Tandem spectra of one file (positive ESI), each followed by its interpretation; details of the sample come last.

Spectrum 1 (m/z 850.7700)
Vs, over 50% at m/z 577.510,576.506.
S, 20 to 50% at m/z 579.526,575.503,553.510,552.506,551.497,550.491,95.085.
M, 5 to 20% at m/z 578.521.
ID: Tentative composition C53H102NO6+. What was isolated is the M+2 isotope of that ion. Retention 27.7 min.

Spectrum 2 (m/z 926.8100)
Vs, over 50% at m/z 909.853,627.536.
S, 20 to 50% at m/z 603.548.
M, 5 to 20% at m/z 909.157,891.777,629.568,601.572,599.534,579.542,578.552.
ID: Tentative composition C59H108NO6+. This scan alone may not settle the call. Retention 27.7 min.

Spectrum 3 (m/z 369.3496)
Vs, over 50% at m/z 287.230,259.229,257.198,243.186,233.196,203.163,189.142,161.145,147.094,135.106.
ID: The ion is C27H45+. This scan alone may not settle the call. Much of the strong signal is not assigned to this ion. Retention 27.8 min.

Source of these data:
Organism or sample type: Homo sapiens
MS platform: LTQ Velos ETD
Run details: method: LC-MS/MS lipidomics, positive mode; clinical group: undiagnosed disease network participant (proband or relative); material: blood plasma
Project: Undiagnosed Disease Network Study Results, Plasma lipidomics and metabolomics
